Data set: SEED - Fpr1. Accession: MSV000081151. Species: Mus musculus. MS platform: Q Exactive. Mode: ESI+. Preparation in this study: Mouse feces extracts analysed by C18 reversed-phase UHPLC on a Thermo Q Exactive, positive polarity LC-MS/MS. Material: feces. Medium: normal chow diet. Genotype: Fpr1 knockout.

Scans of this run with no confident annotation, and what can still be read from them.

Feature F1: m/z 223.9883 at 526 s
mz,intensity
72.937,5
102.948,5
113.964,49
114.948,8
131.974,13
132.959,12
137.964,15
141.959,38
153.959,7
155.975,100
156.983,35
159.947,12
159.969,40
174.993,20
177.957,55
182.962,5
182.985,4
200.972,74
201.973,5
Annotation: Reads as inorganic or metal-containing ion.

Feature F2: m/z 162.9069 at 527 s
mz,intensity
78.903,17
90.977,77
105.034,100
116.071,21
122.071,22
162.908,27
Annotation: No annotation.

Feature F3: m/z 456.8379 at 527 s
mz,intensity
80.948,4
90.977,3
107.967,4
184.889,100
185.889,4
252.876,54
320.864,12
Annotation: Reads as inorganic or metal-containing ion.

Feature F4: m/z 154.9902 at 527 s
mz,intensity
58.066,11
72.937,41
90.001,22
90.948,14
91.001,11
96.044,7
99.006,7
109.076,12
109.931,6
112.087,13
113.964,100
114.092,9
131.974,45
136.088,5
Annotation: Likely iron adduct ion: FeC4H7N2O+.

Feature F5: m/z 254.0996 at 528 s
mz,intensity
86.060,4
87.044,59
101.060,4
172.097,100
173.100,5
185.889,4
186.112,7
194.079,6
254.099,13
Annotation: Tentatively 2-[acetyl(2-acetyloxyethyl)amino]ethyl acetate, CC(=O)OCCN(CCOC(C)=O)C(C)=O (C10H17NO5, [M+Na]+).
Annotated peaks: m/z 254.099 precursor | m/z 194.079 C8H13NNaO3+ loss of C2H4O2 | m/z 186.112 C9H16NO3+ loss of CHNaO2 | m/z 172.097 C8H14NO3+ loss of C2H3NaO2 | m/z 87.044 C4H7O2+ | m/z 86.060 C4H8NO+
Possible structures for C10H17NO5 [M+Na]+ (probability): 2-[acetyl(2-acetyloxyethyl)amino]ethyl acetate, CC(=O)OCCN(CCOC(C)=O)C(C)=O (0.65) | something else (0.35)

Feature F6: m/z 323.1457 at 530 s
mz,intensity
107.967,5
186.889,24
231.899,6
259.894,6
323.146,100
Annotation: Best ion formula, uncertain: C15H24NaO6+. Another ion of the same compound would help confirm this.

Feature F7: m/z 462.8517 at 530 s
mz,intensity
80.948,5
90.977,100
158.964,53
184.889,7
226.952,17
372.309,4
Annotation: Likely salt cluster ion: C4H8O10Cl2Na6K+.

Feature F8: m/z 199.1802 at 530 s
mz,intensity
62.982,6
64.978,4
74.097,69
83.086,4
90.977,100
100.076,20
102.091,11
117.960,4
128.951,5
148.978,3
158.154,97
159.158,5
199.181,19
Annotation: Best ion formula, uncertain: C11H23N2O+.
Annotated peaks: m/z 199.181 precursor | m/z 158.154 C9H20NO+ loss of C2H3N | m/z 102.091 C5H12NO+ loss of C6H11N | m/z 100.076 C5H10NO+ loss of C6H13N | m/z 83.086 C6H11+ | m/z 74.097 C4H12N+

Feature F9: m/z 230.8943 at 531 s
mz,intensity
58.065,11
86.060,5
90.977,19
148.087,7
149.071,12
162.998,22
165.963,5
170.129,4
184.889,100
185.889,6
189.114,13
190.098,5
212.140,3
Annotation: Mass differences fit CH2O2 to 184.889.

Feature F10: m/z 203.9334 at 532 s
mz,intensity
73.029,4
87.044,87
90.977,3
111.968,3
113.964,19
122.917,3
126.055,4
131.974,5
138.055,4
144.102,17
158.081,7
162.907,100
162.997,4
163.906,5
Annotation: Unknown.

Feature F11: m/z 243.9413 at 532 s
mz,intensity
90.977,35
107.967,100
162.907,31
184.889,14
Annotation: Reads as inorganic or metal-containing ion.

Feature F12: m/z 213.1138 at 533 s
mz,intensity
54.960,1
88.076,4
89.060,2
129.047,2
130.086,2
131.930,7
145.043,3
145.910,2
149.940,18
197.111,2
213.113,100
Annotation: Best ion formula, uncertain: C12H13N4+. A better scan would help confirm this.

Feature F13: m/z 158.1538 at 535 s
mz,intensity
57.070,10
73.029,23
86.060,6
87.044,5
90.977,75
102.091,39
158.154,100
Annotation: Best ion formula, uncertain: C9H20NO+.

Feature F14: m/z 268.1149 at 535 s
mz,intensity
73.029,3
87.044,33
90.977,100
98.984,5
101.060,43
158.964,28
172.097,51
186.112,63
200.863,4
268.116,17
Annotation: By mass alone: 101.060 C5H9O2+, 87.044 C4H7O2+.

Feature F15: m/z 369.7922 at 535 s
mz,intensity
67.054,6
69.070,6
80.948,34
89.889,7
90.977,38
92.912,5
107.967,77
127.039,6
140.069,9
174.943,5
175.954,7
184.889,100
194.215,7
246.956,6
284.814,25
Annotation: Reads as inorganic or metal-containing ion.

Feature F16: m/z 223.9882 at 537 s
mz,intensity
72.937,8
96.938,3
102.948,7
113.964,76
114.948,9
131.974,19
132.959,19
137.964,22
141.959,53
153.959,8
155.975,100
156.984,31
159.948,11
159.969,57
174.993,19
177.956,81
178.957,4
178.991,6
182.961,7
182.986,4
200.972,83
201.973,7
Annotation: Reads as inorganic or metal-containing ion.

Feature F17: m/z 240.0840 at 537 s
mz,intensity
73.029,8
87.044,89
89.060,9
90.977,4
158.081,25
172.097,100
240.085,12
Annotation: Best ion formula, uncertain: C9H15NNaO5+. Another ion of the same compound would help confirm this.
Annotated peaks: m/z 240.085 precursor | m/z 172.097 C8H14NO3+ loss of CHNaO2 | m/z 158.081 C7H12NO3+ loss of C2H3NaO2 | m/z 89.060 C4H9O2+ | m/z 87.044 C4H7O2+ | m/z 73.029 C3H5O2+

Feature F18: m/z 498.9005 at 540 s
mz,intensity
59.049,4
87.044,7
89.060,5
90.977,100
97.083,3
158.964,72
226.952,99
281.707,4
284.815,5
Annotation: Likely salt cluster ion: C7H3O10F6Na6+.

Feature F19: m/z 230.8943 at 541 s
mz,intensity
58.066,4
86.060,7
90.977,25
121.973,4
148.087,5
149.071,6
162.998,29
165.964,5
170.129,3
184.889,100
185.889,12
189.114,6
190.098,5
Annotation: Mass differences fit CH2O2 to 184.889.
